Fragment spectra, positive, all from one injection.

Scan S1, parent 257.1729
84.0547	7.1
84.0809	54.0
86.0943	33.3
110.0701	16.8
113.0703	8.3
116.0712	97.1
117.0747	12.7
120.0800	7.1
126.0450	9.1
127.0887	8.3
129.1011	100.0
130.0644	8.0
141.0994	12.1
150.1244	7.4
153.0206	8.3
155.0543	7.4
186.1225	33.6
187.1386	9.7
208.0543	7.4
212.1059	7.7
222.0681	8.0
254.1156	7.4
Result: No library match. No formula scored well. Fragments with one fitting formula: 84.0809 C5H10N+, 84.0547 C3H6N3+. Retention time: 106 s.

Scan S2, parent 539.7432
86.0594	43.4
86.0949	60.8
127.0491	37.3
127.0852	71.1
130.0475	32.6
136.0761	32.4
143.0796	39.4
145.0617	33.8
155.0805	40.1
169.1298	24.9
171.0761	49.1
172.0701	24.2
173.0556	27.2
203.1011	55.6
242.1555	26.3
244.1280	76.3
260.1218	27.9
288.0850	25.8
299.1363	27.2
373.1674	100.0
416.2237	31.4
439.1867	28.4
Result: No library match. No formula scored well. Fragments with one fitting formula: 172.0701 C6H10N3O3+, 136.0761 C8H10NO+, 86.0949 C5H12N+, 86.0594 C4H8NO+. Retention time: 106 s.

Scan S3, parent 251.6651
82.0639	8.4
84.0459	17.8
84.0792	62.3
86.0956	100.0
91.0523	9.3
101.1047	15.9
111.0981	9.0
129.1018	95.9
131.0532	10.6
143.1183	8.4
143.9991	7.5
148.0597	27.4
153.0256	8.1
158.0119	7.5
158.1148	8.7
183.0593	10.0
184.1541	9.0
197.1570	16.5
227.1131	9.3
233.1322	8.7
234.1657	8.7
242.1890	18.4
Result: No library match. No formula scored well. Retention time: 107 s.

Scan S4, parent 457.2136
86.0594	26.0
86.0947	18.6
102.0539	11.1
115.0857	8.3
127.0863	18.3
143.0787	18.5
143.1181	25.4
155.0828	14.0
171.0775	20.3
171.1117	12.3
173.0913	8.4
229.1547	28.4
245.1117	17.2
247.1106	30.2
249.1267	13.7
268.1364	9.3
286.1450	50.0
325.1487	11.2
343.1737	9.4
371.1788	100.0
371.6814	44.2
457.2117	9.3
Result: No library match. No formula scored well. Fragments with one fitting formula: 143.1181 C7H15N2O+, 115.0857 C5H11N2O+, 102.0539 C4H8NO2+, 86.0594 C4H8NO+. Retention time: 108 s.

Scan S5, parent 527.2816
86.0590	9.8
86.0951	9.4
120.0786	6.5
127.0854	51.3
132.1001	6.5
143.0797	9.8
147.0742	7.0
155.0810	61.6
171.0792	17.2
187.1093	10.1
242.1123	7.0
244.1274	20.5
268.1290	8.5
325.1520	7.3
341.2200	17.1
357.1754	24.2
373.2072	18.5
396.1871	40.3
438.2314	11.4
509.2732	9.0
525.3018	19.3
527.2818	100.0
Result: Likely formula C23H38N6O8 ([M+H]+, ion C23H39N6O8+). Estimated probability 0.76. Retention time: 109 s.
Peaks: m/z 527.2818 C23H39N6O8+ (precursor) | m/z 509.2732 C23H37N6O7+ loss of H2O | m/z 438.2314 C20H32N5O6+ loss of C3H7NO2 | m/z 396.1871 C17H26N5O6+ | m/z 373.2072 C16H29N4O6+ | m/z 357.1754 C15H25N4O6+ | m/z 268.1290 C12H18N3O4+ | m/z 244.1274 C10H18N3O4+ | m/z 242.1123 C10H16N3O4+ | m/z 187.1093 C11H13N3+• | m/z 171.0792 C12H11O+ | m/z 155.0810 C7H11N2O2+ | m/z 127.0854 C6H11N2O+ | m/z 86.0951 C5H12N+ | m/z 86.0590 C4H8NO+

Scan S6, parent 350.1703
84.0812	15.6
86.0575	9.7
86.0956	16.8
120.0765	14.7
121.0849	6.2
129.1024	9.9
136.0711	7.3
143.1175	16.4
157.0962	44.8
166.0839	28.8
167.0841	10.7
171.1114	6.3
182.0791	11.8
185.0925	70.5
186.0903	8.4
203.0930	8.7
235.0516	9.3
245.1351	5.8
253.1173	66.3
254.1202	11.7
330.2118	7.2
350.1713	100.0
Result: Likely formula C17H23N3O5 ([M+H]+, ion C17H24N3O5+). Estimated probability 0.77. Retention time: 109 s.
Peaks: m/z 350.1713 C17H24N3O5+ (precursor) | m/z 253.1173 C12H17N2O4+ loss of C5H7NO | m/z 203.0930 C12H13NO2+• | m/z 186.0903 C12H12NO+ | m/z 185.0925 C8H13N2O3+ | m/z 171.1114 C8H15N2O2+ | m/z 167.0841 C13H11+ | m/z 157.0962 C7H13N2O2+ | m/z 143.1175 C7H15N2O+ | m/z 136.0711 C3H10N3O3+ | m/z 121.0849 C5H13O3+ | m/z 86.0956 C5H12N+ | m/z 84.0812 C5H10N+
Candidates for C17H23N3O5 [M+H]+, with the chance of each: Pro-Ser-Phe, O=C(O)C(Cc1ccccc1)NC(=O)C(CO)NC(=O)C1CCCN1: 0.14 | not listed: 0.86

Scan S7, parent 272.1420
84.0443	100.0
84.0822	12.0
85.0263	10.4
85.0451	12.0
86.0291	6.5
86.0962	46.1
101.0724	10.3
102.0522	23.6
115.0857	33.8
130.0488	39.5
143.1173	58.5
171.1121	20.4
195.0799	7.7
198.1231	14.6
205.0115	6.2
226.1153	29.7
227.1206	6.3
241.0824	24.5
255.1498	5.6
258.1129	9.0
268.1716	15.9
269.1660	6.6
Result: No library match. No formula scored well. Fragments with one fitting formula: 115.0857 C5H11N2O+, 86.0962 C5H12N+, 84.0443 C4H6NO+. Retention time: 110 s.

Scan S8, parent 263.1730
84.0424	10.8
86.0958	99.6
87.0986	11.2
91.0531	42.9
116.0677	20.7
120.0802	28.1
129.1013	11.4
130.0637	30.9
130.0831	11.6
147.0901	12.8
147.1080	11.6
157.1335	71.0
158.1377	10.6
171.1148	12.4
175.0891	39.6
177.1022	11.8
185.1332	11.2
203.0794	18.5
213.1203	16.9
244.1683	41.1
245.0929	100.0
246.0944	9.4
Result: Tentative composition C15H23N2O2+. This scan alone may not settle the call. Estimated probability 0.69. Retention time: 112 s.
Peaks: m/z 185.1332 C14H17+ loss of CH6N2O2 | m/z 177.1022 C10H13N2O+ loss of C5H10O | m/z 157.1335 C8H17N2O+ | m/z 147.0901 C9H11N2+ | m/z 130.0637 C9H8N+ | m/z 91.0531 C7H7+ | m/z 86.0958 C5H12N+

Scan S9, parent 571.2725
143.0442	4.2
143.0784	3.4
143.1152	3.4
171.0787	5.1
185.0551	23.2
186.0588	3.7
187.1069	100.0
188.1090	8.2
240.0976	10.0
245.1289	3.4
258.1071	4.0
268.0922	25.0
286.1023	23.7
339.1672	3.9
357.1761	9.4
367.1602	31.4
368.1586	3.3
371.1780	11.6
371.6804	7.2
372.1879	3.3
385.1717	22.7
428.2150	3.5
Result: Likely formula C24H38N6O10 ([M+H]+, ion C24H39N6O10+). Estimated probability 0.79. Retention time: 115 s.
Peaks: m/z 286.1023 C11H16N3O6+ | m/z 268.0922 C11H14N3O5+ | m/z 258.1071 C10H16N3O5+ | m/z 240.0976 C10H14N3O4+ | m/z 187.1069 C8H15N2O3+ | m/z 143.0442 C5H7N2O3+

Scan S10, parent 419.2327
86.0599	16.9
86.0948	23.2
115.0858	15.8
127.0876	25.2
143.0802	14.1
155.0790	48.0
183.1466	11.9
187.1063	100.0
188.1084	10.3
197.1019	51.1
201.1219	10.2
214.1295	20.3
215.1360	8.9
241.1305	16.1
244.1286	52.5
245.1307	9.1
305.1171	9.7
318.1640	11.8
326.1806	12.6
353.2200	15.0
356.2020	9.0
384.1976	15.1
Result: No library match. No formula scored well. Fragments with one fitting formula: 115.0858 C5H11N2O+, 86.0599 C4H8NO+. Retention time: 116 s.

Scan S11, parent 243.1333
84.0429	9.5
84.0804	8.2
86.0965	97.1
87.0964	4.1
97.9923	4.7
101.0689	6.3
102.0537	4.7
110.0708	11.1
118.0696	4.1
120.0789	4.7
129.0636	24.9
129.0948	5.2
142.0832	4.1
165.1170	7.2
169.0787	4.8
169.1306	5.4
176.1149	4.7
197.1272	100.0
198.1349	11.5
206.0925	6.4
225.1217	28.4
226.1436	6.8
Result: Likely formula C11H18N2O4 ([M+H]+, ion C11H19N2O4+). Class: Carboxylic acids and derivatives. Estimated probability 0.80. Retention time: 116 s.
Peaks: m/z 225.1217 C11H17N2O3+ loss of H2O | m/z 197.1272 C10H17N2O2+ loss of CH2O2 | m/z 102.0537 C4H8NO2+ | m/z 86.0965 C5H12N+ | m/z 84.0804 C5H10N+
Candidates for C11H18N2O4 [M+H]+, with the chance of each: 3-(5-butan-2-yl-3,6-dioxopiperazin-2-yl)propanoic acid, CCC(C)C1NC(=O)C(CCC(=O)O)NC1=O: 0.07 | PyroglutamylIsoleucine, CCC(C)C(NC(=O)C1CCC(=O)N1)C(=O)O: 0.06 | Pyroglutamylleucine, CC(C)CC(NC(=O)C1CCC(=O)N1)C(=O)O: 0.05 | not listed: 0.82

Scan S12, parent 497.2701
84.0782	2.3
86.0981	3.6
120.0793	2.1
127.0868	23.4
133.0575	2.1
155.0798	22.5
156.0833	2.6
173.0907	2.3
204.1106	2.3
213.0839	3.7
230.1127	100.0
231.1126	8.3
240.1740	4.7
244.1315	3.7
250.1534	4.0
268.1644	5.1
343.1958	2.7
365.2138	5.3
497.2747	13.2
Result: Tentatively CCC(C)C(NC(=O)C1CCCN1C(=O)CN)C(=O)N1CCCC1C(=O)NC(CC(N)=O)C(=O)O or a related isomer (C22H36N6O7, [M+H]+). Class: Polypeptides. Estimated probability 0.52. Retention time: 120 s.
Peaks: m/z 497.2747 C22H37N6O7+ (precursor) | m/z 365.2138 C13H29N6O6+ | m/z 268.1644 C13H22N3O3+ | m/z 250.1534 C13H20N3O2+ | m/z 240.1740 C17H22N+ | m/z 231.1126 C13H15N2O2+ | m/z 230.1127 C9H16N3O4+ | m/z 127.0868 C6H11N2O+
Candidates for C22H36N6O7 [M+H]+, with the chance of each: CCC(C)C(NC(=O)C1CCCN1C(=O)CN)C(=O)N1CCCC1C(=O)NC(CC(N)=O)C(=O)O: 0.30 | CC(C)CC(NC(=O)C1CCCN1C(=O)CN)C(=O)N1CCCC1C(=O)NC(CC(N)=O)C(=O)O (in silico): 0.10 | not listed: 0.60

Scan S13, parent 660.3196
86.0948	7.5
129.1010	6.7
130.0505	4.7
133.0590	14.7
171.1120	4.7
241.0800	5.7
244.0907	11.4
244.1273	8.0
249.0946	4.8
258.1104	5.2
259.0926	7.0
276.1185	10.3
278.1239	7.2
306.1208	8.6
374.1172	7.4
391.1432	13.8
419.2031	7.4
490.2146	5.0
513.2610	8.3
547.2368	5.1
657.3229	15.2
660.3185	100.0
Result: Likely formula C27H45N7O12 ([M+H]+, ion C27H46N7O12+). Estimated probability 0.96. Retention time: 121 s.
Peaks: m/z 660.3185 C27H46N7O12+ (precursor) | m/z 513.2610 C21H41N2O12+ | m/z 244.1273 C10H18N3O4+ | m/z 171.1120 C8H15N2O2+ | m/z 130.0505 C5H8NO3+

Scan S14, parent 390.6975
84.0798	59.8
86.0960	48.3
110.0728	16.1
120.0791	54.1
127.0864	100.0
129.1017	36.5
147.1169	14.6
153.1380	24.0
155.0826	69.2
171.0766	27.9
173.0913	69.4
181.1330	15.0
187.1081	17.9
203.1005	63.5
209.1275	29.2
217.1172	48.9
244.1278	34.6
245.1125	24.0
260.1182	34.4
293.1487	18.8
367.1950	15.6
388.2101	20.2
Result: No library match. No formula scored well. Fragments with one fitting formula: 153.1380 C9H17N2+, 147.1169 C11H15+, 86.0960 C5H12N+, 84.0798 C5H10N+. Retention time: 121 s.

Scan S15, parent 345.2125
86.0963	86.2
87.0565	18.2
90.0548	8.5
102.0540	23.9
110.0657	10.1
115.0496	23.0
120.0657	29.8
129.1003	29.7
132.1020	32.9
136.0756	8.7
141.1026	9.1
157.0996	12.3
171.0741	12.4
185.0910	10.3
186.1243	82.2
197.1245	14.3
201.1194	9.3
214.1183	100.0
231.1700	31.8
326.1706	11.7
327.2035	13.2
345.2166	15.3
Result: Tentative composition C15H29N4O5+. Estimated probability 0.84. Retention time: 122 s.
Peaks: m/z 327.2035 C15H27N4O4+ loss of H2O | m/z 231.1700 C11H23N2O3+ | m/z 214.1183 C9H16N3O3+ | m/z 197.1245 C5H17N4O4+ | m/z 185.0910 C8H13N2O3+ | m/z 157.0996 C12H13+ | m/z 141.1026 C7H13N2O+ | m/z 136.0756 C8H10NO+ | m/z 132.1020 C6H14NO2+ | m/z 115.0496 C4H7N2O2+ | m/z 102.0540 C4H8NO2+ | m/z 90.0548 C3H8NO2+ | m/z 86.0963 C5H12N+
Candidates for C15H28N4O5 [M+H]+, with the chance of each: Asn-Val-Ile, CCC(C)C(NC(=O)C(NC(=O)C(N)CC(N)=O)C(C)C)C(=O)O: 0.06 | CC(C)CC(NC(=O)C(NC(=O)CNC(=O)CN)C(C)C)C(=O)O (in silico): 0.03 | Asn-Val-Leu, CC(C)CC(NC(=O)C(NC(=O)C(N)CC(N)=O)C(C)C)C(=O)O: 0.03 | CCC(C)C(NC(=O)C(NC(=O)CNC(=O)CN)C(C)C)C(=O)O (in silico): 0.03 | not listed: 0.85

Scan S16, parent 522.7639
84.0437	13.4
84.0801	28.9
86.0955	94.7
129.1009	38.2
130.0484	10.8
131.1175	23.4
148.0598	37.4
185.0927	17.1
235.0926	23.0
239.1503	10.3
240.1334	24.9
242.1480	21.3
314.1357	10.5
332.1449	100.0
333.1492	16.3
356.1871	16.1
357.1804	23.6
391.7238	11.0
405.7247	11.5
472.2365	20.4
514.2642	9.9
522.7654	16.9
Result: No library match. No formula scored well. Fragments with one fitting formula: 86.0955 C5H12N+, 84.0801 C5H10N+, 84.0437 C4H6NO+. Retention time: 123 s.

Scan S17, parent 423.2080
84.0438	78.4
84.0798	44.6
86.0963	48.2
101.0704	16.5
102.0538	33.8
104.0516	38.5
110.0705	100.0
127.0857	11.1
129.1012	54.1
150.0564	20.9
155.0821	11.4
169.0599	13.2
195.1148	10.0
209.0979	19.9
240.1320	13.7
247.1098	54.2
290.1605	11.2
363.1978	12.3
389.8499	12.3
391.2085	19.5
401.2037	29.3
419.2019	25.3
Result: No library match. No formula scored well. Fragments with one fitting formula: 169.0599 C7H9N2O3+, 102.0538 C4H8NO2+, 101.0704 C4H9N2O+, 86.0963 C5H12N+, 84.0798 C5H10N+, 84.0438 C4H6NO+. Retention time: 123 s.

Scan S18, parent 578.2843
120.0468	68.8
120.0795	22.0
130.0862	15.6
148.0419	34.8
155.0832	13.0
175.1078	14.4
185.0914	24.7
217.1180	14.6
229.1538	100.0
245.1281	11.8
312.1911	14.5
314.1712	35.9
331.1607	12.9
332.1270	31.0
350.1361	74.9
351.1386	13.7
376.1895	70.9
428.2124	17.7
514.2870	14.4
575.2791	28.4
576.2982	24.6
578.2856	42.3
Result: Likely formula C24H43N5O9S ([M+H]+, ion C24H44N5O9S+). Estimated probability 0.84. Retention time: 124 s.
Peaks: m/z 578.2856 C24H44N5O9S+ (precursor) | m/z 376.1895 C16H30N3O5S+ | m/z 350.1361 C13H24N3O6S+ | m/z 332.1270 C13H22N3O5S+ | m/z 331.1607 C13H23N4O6+ | m/z 312.1911 C15H26N3O4+ | m/z 245.1281 C14H17N2O2+ | m/z 229.1538 C11H21N2O3+ | m/z 217.1180 C9H17N2O4+ | m/z 185.0914 C8H13N2O3+ | m/z 175.1078 C7H15N2O3+ | m/z 148.0419 C5H10NO2S+ | m/z 130.0862 C6H12NO2+ | m/z 120.0468 C4H10NOS+
Candidates for C24H43N5O9S [M+H]+, with the chance of each: CC(C)CC(NC(=O)C1CCCN1C(=O)C(CCS(C)=O)NC(=O)C(NC(=O)C(N)C(C)O)C(C)O)C(=O)O (in silico): 0.07 | CCC(C)C(NC(=O)C1CCCN1C(=O)C(CCS(C)=O)NC(=O)C(NC(=O)C(N)C(C)O)C(C)O)C(=O)O (in silico): 0.03 | not listed: 0.90

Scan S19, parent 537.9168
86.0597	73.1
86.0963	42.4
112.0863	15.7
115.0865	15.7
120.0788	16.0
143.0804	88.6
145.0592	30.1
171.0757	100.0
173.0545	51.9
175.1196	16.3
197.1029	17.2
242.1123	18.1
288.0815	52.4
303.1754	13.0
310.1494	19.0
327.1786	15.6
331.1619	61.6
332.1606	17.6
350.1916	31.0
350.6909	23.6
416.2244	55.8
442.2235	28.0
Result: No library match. No formula scored well. Fragments with one fitting formula: 173.0545 C6H9N2O4+, 145.0592 C5H9N2O3+, 115.0865 C5H11N2O+, 86.0963 C5H12N+, 86.0597 C4H8NO+. Retention time: 125 s.

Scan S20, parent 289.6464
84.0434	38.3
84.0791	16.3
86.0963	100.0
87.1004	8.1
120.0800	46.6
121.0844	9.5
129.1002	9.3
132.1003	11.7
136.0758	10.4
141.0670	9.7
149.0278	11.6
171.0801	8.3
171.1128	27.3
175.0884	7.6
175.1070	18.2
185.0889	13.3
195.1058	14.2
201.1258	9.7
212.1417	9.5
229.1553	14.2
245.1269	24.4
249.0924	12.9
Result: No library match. No formula scored well. Fragments with one fitting formula: 86.0963 C5H12N+. Retention time: 126 s.

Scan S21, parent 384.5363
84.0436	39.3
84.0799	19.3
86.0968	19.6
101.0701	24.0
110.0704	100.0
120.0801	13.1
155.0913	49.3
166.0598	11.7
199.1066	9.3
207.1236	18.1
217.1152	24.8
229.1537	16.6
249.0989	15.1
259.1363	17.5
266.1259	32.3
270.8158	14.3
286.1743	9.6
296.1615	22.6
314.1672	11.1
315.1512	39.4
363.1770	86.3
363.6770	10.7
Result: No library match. No formula scored well. Fragments with one fitting formula: 101.0701 C4H9N2O+, 86.0968 C5H12N+, 84.0799 C5H10N+. Retention time: 127 s.

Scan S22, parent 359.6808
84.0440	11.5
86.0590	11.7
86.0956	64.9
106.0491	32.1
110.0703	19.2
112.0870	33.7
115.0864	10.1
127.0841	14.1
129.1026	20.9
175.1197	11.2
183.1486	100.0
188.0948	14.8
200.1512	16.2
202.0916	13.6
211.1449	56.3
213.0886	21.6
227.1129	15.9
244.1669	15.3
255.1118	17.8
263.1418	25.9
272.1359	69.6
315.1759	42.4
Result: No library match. No formula scored well. Fragments with one fitting formula: 115.0864 C5H11N2O+, 106.0491 C3H8NO3+, 86.0956 C5H12N+, 86.0590 C4H8NO+, 84.0440 C4H6NO+. Retention time: 129 s.

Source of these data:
Species named by the depositors: Homo sapiens
MS platform: maXis
Setting: aerobic
Extract: SPE, 100% methanol elution
Material: culture supernatant
Strain: Escherichia coli MS 145-7
Method: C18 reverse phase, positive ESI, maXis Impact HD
Medium: brain heart infusion broth
Project: HMP cultures full set
Accession: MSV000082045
